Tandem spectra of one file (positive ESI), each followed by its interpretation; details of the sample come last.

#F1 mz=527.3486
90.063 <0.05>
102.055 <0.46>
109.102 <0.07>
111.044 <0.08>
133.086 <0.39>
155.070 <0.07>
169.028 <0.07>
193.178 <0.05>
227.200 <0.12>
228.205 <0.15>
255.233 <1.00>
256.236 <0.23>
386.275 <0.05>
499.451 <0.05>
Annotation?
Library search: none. No confident formula. Fragments with one fitting formula: 133.086 C6H13O3+, 111.044 C6H7O2+, 109.102 C8H13+, 102.055 C4H8NO2+. Possible markers: 133.086 (polyethylene glycol unit). tR 6.9 min.

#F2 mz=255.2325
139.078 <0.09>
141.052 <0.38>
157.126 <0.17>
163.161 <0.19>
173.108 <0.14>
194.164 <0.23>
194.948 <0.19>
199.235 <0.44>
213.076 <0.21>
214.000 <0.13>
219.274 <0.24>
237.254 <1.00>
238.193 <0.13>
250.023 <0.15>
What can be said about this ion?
The ion is C16H31O2+. This scan alone may not settle the call. Much of the strong signal is not assigned to this ion. tR 8.7 min.

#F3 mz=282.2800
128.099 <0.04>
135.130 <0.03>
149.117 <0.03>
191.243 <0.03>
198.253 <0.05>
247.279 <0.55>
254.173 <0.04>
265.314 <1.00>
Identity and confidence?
The ion is C18H36NO+. This scan alone may not settle the call. Much of the strong signal is not assigned to this ion. tR 5.7 min.

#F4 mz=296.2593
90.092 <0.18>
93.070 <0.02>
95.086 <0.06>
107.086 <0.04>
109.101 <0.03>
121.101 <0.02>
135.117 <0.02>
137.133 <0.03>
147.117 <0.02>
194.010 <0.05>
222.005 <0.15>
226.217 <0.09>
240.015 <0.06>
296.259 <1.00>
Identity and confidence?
Ion formula probably C18H34NO2+. (p = 0.74). tR 6.7 min.
Annotated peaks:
m/z 90.092 C4H12NO+
m/z 93.070 C7H9+
m/z 95.086 C7H11+
m/z 107.086 C8H11+
m/z 109.101 C8H13+
m/z 121.101 C9H13+
m/z 135.117 C10H15+
m/z 137.133 C10H17+
m/z 147.117 C11H15+
m/z 226.217 C14H28NO+ (loss of C4H6O)
m/z 296.259 C18H34NO2+ (precursor)

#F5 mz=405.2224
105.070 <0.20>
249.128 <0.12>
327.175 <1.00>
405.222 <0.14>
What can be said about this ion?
Ion formula probably C30H29O+. (p = 0.67). tR 7.8 min.
Annotated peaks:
m/z 105.070 C8H9+
m/z 249.128 C18H17O+
m/z 327.175 C24H23O+ (loss of C6H6)
m/z 405.222 C30H29O+ (precursor)

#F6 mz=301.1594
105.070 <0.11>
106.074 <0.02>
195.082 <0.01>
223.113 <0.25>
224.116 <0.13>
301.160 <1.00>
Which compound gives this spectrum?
C22H21O+; most likely C22H20O as [M+H]+. No structure assigned. (p = 0.89). tR 8.7 min.
Annotated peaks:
m/z 105.070 C8H9+
m/z 223.113 C16H15O+ (loss of C6H6)
m/z 301.160 C22H21O+ (precursor)

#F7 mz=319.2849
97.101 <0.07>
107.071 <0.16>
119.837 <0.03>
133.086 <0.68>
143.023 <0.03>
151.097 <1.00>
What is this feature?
C18H39O4+; most likely C18H38O4 as [M+H]+. No structure assigned. Likely class: Organooxygen compounds. (p = 0.98). tR 8.0 min.
Annotated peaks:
m/z 97.101 C7H13+
m/z 107.071 C4H11O3+
m/z 151.097 C6H15O4+
Chance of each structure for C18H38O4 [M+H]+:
Triethylene Glycol Monododecyl Ether, CCCCCCCCCCCCOCCOCCOCCO: 0.30
other: 0.70

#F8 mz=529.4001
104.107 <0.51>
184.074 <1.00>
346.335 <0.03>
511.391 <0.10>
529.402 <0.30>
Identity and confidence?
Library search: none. Formula candidates: C32H53N2O4+, score 0.65; C25H58N2O7P+, score 0.34. If right, neutral C32H52N2O4, [M+H]+. Assuming C32H53N2O4+: fragments: 511.391 C32H51N2O3+, 104.107 C5H14NO+. Losses from the precursor: H2O to 511.391. tR 8.3 min.

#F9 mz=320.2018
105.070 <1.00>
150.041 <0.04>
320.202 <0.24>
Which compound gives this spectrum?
Ion formula probably C22H26NO+. (p = 0.63). tR 6.8 min.
Annotated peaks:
m/z 105.070 C8H9+
m/z 320.202 C22H26NO+ (precursor)

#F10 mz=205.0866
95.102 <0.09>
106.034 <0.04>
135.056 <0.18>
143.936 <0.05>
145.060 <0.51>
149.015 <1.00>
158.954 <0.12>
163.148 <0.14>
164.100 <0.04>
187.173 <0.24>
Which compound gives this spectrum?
Ion formula probably C12H13O3+. This scan alone may not settle the call. Much of the strong signal is not assigned to this ion. tR 6.0 min.

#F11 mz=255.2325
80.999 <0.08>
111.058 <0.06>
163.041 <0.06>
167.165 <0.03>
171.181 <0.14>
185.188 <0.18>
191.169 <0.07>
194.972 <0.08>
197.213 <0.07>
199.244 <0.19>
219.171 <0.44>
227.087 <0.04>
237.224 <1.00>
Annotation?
C16H31O2+; most likely C16H30O2 as [M+H]+. No structure assigned. tR 8.4 min.

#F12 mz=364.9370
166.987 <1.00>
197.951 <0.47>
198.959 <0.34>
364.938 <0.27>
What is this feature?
Likely inorganic or metal-containing ion. (p = 0.80). tR 7.9 min.

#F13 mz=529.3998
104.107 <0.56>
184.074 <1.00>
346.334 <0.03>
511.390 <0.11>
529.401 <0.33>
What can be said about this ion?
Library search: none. Formula candidates: C25H58N2O7P+, score 0.52. Assuming C25H58N2O7P+: fragment formulas: 511.390 C25H56N2O6P+, 184.074 C5H15NO4P+, 104.107 C5H14NO+. Losses from the precursor: H2O to 511.390. tR 8.0 min.

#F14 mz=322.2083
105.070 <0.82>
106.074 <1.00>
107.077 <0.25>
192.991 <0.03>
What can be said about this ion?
Ion formula probably C22H26NO+. The selected precursor is its M+2 isotope peak. tR 7.2 min.

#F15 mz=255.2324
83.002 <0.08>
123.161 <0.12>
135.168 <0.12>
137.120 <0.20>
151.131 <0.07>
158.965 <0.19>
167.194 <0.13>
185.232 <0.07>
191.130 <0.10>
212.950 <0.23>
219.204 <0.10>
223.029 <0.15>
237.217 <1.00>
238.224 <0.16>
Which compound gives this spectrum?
The ion is C16H31O2+. This scan alone may not settle the call. Much of the strong signal is not assigned to this ion. tR 8.1 min.

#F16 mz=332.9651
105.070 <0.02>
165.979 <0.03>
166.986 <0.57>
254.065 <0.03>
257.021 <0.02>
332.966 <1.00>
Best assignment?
Possibly a dimer of the ion at 166.986. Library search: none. Formula candidates: C10H6FN2O6S2+, score 0.74. If right, neutral C10H5FN2O6S2, [M+H]+. tR 7.3 min.

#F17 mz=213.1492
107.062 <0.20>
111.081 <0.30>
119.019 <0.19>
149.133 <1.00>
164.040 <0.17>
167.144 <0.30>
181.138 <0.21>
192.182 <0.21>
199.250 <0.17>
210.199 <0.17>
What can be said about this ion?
C12H21O3+; most likely C12H20O3 as [M+H]+. No structure assigned. (p = 0.85). tR 7.0 min.
Annotated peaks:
m/z 111.081 C7H11O+
m/z 149.133 C11H17+ (loss of CH2O2 + H2O)
m/z 167.144 C11H19O+ (loss of CH2O2)
Chance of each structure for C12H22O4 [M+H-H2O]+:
Dodecanedioic acid, O=C(O)CCCCCCCCCCC(=O)O: 0.15
other: 0.85

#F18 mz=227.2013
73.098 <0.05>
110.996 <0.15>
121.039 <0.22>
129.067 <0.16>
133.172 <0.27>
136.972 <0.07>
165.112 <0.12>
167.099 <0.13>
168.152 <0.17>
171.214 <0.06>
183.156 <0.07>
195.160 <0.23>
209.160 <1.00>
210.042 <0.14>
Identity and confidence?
The ion is C14H27O2+. This scan alone may not settle the call. Much of the strong signal is not assigned to this ion. tR 7.0 min.

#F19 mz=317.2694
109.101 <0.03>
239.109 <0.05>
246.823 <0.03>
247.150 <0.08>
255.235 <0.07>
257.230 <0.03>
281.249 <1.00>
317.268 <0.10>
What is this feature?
Ion formula probably C18H37O4+. This scan alone may not settle the call. (p = 0.69). tR 8.8 min.
Annotated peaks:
m/z 281.249 C18H33O2+ (loss of 2 H2O)
m/z 317.268 C18H37O4+ (precursor)
Chance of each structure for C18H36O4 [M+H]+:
9,10-Dihydroxystearic acid, CCCCCCCCC(O)C(O)CCCCCCCC(=O)O: 0.14
9,18-dihydroxyoctadecanoic acid, O=C(O)CCCCCCCC(O)CCCCCCCCCO: 0.03
other: 0.83

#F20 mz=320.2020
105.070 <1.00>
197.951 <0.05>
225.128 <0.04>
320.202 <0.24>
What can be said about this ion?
Ion formula probably C22H26NO+. (p = 0.79). tR 7.6 min.
Annotated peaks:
m/z 105.070 C8H9+
m/z 320.202 C22H26NO+ (precursor)

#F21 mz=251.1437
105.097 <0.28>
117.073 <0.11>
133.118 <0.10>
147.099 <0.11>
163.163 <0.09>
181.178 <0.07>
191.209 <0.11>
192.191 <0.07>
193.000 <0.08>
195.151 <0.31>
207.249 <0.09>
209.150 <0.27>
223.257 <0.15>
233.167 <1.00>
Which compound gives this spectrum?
The ion is C18H19O+. This scan alone may not settle the call. Much of the strong signal is not assigned to this ion. tR 8.7 min.

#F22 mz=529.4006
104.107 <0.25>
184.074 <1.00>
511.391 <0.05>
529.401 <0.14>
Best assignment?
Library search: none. Formula candidates: C32H53N2O4+, score 0.86. Assuming C32H53N2O4+: fragments: 511.391 C32H51N2O3+, 104.107 C5H14NO+. tR 7.8 min.

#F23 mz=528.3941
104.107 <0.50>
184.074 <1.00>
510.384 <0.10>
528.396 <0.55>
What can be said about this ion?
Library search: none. No confident formula. Losses from the precursor: H2O to 510.384. Fragments with one fitting formula: 104.107 C5H14NO+. Possible markers: 104.107 (choline). tR 7.9 min.

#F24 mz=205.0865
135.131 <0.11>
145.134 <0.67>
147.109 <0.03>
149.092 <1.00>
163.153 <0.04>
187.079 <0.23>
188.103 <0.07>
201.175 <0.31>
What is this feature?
Ion formula probably C12H13O3+. This scan alone may not settle the call. Much of the strong signal is not assigned to this ion. tR 6.2 min.

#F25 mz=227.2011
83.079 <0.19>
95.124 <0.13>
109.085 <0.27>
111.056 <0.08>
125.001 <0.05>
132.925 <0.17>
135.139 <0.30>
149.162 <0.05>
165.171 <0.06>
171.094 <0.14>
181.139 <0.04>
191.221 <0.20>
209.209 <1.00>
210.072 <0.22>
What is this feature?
The ion is C14H27O2+. This scan alone may not settle the call. Much of the strong signal is not assigned to this ion. tR 7.1 min.

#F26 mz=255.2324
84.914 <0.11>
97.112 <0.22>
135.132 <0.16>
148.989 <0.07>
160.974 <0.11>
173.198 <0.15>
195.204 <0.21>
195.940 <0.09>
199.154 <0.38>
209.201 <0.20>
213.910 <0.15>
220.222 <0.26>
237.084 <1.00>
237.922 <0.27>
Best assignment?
Ion formula probably C16H31O2+. This scan alone may not settle the call. Much of the strong signal is not assigned to this ion. tR 8.3 min.

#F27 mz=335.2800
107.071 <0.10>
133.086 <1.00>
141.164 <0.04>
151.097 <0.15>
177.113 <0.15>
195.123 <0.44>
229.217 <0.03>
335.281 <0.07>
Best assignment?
Tentatively 2-[2-[2-(2-decoxyethoxy)ethoxy]ethoxy]ethanol, CCCCCCCCCCOCCOCCOCCOCCO or a related isomer (C18H38O5, [M+H]+). Likely class: Organooxygen compounds. (p = 0.63). tR 6.4 min.
Annotated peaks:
m/z 107.071 C4H11O3+
m/z 151.097 C6H15O4+
m/z 195.123 C8H19O5+
m/z 335.281 C18H39O5+ (precursor)
Chance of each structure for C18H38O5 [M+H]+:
2-[2-[2-(2-decoxyethoxy)ethoxy]ethoxy]ethanol, CCCCCCCCCCOCCOCCOCCOCCO: 0.63
2-[2-[2-[2-(8-methylnonoxy)ethoxy]ethoxy]ethoxy]ethanol, CC(C)CCCCCCCOCCOCCOCCOCCO: 0.05
other: 0.32

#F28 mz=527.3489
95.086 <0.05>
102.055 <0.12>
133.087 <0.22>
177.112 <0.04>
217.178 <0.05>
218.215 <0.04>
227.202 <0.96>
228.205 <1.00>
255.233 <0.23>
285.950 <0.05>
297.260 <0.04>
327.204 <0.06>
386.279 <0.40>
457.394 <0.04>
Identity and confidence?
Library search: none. No confident formula. Fragments with one fitting formula: 133.087 C6H13O3+, 102.055 C4H8NO2+. Possible markers: 133.087 (polyethylene glycol unit). tR 6.7 min.

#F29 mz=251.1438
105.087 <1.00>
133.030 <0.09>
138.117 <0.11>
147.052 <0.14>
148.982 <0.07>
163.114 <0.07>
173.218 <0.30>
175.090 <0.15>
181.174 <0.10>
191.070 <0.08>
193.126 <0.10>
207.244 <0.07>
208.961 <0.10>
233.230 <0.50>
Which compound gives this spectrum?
The ion is C18H19O+. This scan alone may not settle the call. Much of the strong signal is not assigned to this ion. tR 8.6 min.

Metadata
Organism or sample type: Homo sapiens
Instrument: LTQ Orbitrap Velos
Run details: treatment: mock infection; strain: HEK293T-ACE2; material: cells
Project: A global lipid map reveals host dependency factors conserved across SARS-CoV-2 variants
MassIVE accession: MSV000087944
